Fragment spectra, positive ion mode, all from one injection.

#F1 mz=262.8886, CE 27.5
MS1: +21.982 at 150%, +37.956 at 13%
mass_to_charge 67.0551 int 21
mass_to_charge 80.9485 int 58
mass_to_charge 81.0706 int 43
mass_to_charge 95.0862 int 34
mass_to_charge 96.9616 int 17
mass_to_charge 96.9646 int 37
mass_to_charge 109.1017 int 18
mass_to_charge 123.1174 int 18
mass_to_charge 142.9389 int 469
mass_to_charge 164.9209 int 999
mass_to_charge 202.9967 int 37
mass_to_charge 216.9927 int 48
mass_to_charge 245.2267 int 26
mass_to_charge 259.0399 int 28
Likely inorganic or metal-containing ion. Estimated probability 0.80. tR 32.9 min.

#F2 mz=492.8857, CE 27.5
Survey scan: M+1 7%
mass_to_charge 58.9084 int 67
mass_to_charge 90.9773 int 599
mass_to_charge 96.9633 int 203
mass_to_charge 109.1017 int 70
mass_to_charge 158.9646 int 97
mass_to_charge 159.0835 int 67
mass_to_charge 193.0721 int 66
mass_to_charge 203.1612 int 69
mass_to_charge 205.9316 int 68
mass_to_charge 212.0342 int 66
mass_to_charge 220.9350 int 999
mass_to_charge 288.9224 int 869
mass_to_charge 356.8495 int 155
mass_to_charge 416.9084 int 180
Likely inorganic or metal-containing ion. Estimated probability 0.80. tR 32.9 min.

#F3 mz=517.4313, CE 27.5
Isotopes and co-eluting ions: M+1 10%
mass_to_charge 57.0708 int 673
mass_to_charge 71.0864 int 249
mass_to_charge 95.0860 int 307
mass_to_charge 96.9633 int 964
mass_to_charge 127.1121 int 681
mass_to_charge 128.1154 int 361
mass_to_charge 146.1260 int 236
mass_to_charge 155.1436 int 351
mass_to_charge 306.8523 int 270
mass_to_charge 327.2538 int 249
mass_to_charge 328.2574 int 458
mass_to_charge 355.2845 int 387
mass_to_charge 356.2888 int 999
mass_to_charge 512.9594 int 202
Composition C29H58NO6+; not identified further. The selected precursor is its M+1 isotope peak. tR 33.0 min.

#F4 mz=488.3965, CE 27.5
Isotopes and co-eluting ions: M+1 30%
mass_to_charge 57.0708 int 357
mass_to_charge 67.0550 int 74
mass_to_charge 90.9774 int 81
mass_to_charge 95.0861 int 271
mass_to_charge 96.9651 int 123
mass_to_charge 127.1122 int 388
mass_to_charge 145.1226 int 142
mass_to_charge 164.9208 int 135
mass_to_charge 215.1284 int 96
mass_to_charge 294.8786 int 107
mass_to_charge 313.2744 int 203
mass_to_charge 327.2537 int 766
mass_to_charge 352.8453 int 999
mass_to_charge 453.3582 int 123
Composition C27H54NO6+; not identified further. Class: Glycerolipids. Estimated probability 1.00. tR 33.0 min.
Peak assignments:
57.0708: C4H9+
67.0550: C5H7+
95.0861: C7H11+
127.1122: C8H15O+
145.1226: C8H17O2+
215.1284: C11H19O4+
313.2744: C19H37O3+
327.2537: C19H35O4+
453.3582: C27H49O5+

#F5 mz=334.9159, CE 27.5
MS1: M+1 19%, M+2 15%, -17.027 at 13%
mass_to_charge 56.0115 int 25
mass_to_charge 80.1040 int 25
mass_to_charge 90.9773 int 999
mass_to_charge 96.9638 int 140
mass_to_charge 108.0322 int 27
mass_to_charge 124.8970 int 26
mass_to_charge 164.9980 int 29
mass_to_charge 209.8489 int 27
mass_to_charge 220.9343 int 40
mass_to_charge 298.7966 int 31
Likely inorganic or metal-containing ion. Estimated probability 0.80. tR 33.2 min.

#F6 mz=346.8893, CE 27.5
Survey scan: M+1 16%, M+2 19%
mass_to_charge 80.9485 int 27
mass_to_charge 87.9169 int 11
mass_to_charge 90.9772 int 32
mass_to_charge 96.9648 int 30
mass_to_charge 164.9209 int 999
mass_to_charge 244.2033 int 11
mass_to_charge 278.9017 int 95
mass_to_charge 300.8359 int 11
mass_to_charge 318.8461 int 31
Likely inorganic or metal-containing ion. Estimated probability 0.80. tR 32.9 min.

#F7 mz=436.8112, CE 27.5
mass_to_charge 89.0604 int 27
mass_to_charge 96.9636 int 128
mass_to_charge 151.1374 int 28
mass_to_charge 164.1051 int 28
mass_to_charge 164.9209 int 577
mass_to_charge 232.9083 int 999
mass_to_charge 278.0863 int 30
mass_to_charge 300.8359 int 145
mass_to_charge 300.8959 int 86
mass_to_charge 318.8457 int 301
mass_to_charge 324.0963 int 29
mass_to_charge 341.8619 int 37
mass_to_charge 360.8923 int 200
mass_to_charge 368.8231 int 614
Likely inorganic or metal-containing ion. Estimated probability 0.80. The spectrum may be mixed. tR 33.0 min.

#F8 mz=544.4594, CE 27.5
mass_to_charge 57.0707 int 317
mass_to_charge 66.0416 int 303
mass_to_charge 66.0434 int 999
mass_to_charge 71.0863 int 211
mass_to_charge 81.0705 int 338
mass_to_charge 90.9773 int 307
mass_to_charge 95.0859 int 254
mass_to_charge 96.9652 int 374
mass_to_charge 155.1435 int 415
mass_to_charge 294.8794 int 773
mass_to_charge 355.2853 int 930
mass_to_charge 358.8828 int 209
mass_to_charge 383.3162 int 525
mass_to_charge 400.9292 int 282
Composition C31H62NO6+; not identified further. Some main peaks are unassigned, so the spectrum may be mixed. The spectrum may be mixed. tR 33.2 min.

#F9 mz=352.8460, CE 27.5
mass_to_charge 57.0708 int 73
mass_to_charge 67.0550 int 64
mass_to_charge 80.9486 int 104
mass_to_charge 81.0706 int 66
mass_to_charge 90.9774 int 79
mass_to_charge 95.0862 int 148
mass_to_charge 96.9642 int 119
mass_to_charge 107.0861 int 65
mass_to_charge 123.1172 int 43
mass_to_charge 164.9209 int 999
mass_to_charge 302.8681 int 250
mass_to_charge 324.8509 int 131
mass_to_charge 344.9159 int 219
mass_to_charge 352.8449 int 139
Likely inorganic or metal-containing ion. Estimated probability 0.80. The spectrum may be mixed. tR 33.0 min.

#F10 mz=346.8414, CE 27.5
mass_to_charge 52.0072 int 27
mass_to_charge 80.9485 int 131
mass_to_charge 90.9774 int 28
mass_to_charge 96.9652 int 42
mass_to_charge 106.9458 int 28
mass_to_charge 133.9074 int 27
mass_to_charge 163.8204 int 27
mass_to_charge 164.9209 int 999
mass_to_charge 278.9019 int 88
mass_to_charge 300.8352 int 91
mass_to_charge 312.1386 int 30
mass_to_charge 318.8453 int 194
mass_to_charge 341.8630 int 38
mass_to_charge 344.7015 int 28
Likely inorganic or metal-containing ion. Estimated probability 0.80. The spectrum may be mixed. tR 33.2 min.

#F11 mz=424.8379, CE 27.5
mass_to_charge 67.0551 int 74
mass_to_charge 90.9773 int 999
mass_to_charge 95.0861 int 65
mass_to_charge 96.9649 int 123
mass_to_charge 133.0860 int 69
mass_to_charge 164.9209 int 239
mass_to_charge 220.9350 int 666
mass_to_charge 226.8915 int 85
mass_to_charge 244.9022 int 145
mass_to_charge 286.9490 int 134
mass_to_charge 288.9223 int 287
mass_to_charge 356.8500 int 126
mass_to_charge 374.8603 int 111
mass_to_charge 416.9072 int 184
Likely inorganic or metal-containing ion. Estimated probability 0.80. The spectrum may be mixed. tR 33.2 min.

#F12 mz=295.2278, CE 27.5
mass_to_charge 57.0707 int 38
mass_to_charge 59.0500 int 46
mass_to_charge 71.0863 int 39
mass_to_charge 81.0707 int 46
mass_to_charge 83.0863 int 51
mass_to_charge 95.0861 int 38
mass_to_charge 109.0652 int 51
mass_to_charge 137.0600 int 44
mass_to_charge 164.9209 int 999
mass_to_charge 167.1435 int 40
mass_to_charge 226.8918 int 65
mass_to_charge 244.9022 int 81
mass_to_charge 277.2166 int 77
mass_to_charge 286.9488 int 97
Likely formula C18H30O3 ([M+H]+, ion C18H31O3+). Some main peaks are unassigned, so the spectrum may be mixed. The spectrum may be mixed. tR 33.1 min.

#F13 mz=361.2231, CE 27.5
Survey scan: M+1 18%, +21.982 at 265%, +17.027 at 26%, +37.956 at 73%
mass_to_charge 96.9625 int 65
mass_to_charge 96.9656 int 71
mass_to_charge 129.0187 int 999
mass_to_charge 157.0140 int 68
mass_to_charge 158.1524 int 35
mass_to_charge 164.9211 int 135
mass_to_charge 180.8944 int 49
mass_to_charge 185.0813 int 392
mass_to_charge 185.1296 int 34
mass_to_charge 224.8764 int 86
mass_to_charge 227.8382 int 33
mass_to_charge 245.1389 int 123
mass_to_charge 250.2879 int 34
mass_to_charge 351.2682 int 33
[M+H]+ of C18H32O7; best candidate, uncertain: Tributyl citrate, CCCCOC(=O)CC(O)(CC(=O)OCCCC)C(=O)OCCCC. A better scan would help confirm this. Estimated probability 0.63. tR 32.9 min.
Structure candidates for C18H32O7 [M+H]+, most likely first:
Tributyl citrate, CCCCOC(=O)CC(O)(CC(=O)OCCCC)C(=O)OCCCC, p=0.63
dibutyl 2-(1-butylperoxyethenyl)-2-hydroxybutanedioate, C=C(OOCCCC)C(O)(CC(=O)OCCCC)C(=O)OCCCC, p=0.07
tris(2-methylpropyl) 2-hydroxypropane-1,2,3-tricarboxylate, CC(C)COC(=O)CC(O)(CC(=O)OCC(C)C)C(=O)OCC(C)C, p=0.06
CCCCOC(=O)CC(CCCC)(OCC(=O)O)C(=O)OCCCC, p=0.04
none of these, p=0.20
Peak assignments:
129.0187: C5H5O4+
157.0140: C6H5O5+
185.0813: C9H13O4+
245.1389: C12H21O5+

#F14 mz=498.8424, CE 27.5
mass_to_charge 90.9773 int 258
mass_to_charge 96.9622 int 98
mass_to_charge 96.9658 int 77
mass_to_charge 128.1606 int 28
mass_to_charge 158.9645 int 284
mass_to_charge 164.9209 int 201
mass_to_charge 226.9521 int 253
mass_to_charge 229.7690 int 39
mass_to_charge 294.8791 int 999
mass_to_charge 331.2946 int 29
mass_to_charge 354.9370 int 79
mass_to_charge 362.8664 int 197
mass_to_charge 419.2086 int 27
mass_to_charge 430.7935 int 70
Likely inorganic or metal-containing ion. Estimated probability 0.80. The spectrum may be mixed. tR 33.0 min.

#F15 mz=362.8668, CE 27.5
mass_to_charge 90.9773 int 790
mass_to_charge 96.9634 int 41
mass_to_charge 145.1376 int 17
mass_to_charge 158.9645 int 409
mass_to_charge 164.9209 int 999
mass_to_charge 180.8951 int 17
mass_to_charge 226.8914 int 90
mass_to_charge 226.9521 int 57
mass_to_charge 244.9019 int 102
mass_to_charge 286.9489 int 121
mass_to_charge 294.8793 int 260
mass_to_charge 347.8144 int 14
Likely inorganic or metal-containing ion. Estimated probability 0.80. The spectrum may be mixed. tR 32.9 min.

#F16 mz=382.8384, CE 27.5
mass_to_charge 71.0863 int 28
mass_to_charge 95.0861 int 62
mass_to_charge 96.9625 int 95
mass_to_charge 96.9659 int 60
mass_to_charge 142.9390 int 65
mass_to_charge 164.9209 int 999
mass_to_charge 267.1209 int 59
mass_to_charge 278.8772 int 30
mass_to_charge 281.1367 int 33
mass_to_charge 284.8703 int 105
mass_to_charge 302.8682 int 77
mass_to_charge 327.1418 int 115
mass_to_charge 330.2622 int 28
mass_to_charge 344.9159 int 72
Likely inorganic or metal-containing ion. Estimated probability 0.80. The spectrum may be mixed. tR 33.1 min.

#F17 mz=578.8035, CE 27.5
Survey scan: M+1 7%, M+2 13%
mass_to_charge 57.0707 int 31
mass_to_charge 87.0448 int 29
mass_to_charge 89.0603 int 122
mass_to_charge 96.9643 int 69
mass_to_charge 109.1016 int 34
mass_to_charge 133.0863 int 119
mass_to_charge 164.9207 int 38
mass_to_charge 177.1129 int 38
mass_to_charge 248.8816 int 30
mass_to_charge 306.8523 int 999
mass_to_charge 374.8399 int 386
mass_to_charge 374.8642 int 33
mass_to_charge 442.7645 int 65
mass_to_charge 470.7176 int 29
Likely inorganic or metal-containing ion. Estimated probability 0.80. tR 32.9 min.

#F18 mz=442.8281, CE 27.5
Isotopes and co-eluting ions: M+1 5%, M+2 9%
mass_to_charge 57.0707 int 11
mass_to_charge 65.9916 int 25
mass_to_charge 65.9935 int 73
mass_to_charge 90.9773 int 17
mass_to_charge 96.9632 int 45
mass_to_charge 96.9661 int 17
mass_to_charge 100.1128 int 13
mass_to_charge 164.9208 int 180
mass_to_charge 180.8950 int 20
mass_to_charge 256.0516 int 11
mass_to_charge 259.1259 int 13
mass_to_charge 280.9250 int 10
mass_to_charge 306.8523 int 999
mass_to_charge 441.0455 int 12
Likely inorganic or metal-containing ion. Estimated probability 0.80. tR 32.8 min.

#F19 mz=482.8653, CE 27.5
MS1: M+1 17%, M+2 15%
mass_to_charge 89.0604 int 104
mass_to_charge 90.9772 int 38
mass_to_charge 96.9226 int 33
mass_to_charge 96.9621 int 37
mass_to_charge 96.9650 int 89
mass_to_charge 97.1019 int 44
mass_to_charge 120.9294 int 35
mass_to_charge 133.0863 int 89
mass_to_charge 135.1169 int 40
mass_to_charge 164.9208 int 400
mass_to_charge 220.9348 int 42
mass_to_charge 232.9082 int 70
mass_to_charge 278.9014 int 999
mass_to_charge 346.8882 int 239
Likely inorganic or metal-containing ion. Estimated probability 0.80. tR 32.9 min.

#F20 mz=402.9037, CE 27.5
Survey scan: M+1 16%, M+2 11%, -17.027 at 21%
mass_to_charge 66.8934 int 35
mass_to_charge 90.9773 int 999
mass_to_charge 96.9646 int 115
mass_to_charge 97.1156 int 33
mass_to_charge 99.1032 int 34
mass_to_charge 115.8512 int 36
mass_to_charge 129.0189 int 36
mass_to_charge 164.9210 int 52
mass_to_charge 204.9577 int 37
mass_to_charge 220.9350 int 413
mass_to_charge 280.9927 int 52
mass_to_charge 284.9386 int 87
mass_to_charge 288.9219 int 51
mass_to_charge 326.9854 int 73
Likely inorganic or metal-containing ion. Estimated probability 0.80. tR 33.1 min.

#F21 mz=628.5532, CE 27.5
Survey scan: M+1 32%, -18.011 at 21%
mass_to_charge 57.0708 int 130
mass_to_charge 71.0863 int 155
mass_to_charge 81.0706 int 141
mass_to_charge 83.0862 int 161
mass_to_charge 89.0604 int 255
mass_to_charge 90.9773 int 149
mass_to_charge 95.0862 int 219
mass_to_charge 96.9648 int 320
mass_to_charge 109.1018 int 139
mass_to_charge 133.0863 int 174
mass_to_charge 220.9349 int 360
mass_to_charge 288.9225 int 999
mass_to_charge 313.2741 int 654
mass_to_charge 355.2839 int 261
Best ion formula, uncertain: C37H74NO6+. Estimated probability 0.78. tR 32.9 min.
Peak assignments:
57.0708: C4H9+
71.0863: C5H11+
81.0706: C6H9+
83.0862: C6H11+
95.0862: C7H11+
109.1018: C8H13+
313.2741: C19H37O3+

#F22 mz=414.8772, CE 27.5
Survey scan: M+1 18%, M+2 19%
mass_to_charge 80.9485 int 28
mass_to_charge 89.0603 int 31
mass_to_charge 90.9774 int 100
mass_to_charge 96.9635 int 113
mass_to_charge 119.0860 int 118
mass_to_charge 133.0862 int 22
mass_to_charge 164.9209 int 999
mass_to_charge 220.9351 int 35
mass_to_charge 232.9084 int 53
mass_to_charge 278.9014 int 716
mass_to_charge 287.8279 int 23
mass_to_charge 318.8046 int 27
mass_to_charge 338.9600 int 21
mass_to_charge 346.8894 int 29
Likely inorganic or metal-containing ion. Estimated probability 0.80. tR 32.9 min.

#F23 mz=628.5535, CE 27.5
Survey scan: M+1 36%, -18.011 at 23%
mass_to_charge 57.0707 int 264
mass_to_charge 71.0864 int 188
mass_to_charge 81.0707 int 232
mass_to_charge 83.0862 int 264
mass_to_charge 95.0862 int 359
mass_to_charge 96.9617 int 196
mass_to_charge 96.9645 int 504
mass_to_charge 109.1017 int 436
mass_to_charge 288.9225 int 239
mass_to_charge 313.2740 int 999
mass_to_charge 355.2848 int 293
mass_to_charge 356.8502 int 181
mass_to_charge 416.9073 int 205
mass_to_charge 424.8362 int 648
Best ion formula, uncertain: C37H74NO6+. tR 33.2 min.
Peak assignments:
57.0707: C4H9+
71.0864: C5H11+
81.0707: C6H9+
83.0862: C6H11+
95.0862: C7H11+
109.1017: C8H13+
313.2740: C19H37O3+
355.2848: C21H39O4+

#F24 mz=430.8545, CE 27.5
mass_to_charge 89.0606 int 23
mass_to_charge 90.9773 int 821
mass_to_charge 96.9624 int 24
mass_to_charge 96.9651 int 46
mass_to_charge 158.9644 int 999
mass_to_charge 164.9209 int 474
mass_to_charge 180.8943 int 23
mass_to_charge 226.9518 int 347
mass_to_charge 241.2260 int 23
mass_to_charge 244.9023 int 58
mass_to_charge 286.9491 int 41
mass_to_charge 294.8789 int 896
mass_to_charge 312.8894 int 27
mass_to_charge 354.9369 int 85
Likely inorganic or metal-containing ion. Estimated probability 0.80. The spectrum may be mixed. tR 32.9 min.

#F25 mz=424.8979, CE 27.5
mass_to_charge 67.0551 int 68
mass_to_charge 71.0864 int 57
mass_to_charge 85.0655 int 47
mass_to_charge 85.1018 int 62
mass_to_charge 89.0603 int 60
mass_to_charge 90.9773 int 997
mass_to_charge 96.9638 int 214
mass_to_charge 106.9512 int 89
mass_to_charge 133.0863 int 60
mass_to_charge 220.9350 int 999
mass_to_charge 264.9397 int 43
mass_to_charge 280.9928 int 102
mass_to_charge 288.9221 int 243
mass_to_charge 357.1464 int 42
Likely inorganic or metal-containing ion. A better scan would help confirm this. Estimated probability 0.78. tR 32.9 min.

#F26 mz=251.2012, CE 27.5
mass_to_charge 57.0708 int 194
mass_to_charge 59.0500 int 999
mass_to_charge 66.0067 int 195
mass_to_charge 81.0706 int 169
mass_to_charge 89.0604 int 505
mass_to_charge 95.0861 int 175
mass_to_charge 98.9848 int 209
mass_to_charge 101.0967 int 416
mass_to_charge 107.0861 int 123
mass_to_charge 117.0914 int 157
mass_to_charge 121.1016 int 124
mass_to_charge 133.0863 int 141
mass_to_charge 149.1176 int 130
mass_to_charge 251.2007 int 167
Likely formula C16H26O2 ([M+H]+, ion C16H27O2+). Estimated probability 0.77. The spectrum may be mixed. tR 32.9 min.
Peak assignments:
57.0708: C4H9+
59.0500: C3H7O+
81.0706: C6H9+
95.0861: C7H11+
101.0967: C6H13O+
107.0861: C8H11+
117.0914: C6H13O2+
121.1016: C9H13+
251.2007: C16H27O2+ (precursor)

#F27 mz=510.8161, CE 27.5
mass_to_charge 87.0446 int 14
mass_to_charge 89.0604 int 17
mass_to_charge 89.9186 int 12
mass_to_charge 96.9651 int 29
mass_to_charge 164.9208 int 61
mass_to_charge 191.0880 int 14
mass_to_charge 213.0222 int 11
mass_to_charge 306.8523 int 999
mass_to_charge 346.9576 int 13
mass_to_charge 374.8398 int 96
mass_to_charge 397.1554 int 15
Likely inorganic or metal-containing ion. Estimated probability 0.80. tR 32.8 min.

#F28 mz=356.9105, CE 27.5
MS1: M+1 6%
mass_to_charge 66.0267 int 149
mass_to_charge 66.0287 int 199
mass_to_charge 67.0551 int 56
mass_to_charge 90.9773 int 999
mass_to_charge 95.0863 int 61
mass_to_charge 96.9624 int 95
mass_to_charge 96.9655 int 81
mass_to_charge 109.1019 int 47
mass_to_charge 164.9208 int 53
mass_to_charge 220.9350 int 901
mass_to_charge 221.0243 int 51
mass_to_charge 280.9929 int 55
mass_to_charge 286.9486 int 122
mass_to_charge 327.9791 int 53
Likely inorganic or metal-containing ion. Estimated probability 0.80. tR 33.1 min.

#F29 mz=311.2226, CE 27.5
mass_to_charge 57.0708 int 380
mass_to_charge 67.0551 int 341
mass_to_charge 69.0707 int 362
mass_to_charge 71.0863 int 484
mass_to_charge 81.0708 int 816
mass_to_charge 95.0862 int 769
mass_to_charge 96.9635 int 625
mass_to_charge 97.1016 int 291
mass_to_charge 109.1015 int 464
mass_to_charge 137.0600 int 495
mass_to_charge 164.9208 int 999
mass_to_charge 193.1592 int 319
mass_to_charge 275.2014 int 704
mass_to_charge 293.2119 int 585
Composition C18H31O4+; not identified further. Estimated probability 1.00. The spectrum may be mixed. tR 33.1 min.
Peak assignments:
57.0708: C4H9+
67.0551: C5H7+
69.0707: C5H9+
71.0863: C5H11+
81.0708: C6H9+
95.0862: C7H11+
97.1016: C7H13+
109.1015: C8H13+
137.0600: C8H9O2+
193.1592: C13H21O+
275.2014: C18H27O2+
293.2119: C18H29O3+

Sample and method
Source: Homo sapiens
MS platform: Thermo Q Exactive Orbitrap
Study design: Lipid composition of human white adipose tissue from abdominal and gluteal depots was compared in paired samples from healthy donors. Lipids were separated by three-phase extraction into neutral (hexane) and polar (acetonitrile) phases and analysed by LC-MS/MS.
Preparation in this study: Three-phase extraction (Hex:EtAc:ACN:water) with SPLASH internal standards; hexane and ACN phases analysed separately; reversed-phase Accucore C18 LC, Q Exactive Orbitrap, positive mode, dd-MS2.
Material: adipose tissue
Clinical group: healthy
Extract: acetonitrile phase (polar lipids)
This injection: sample source: Gluteal WAT
Title: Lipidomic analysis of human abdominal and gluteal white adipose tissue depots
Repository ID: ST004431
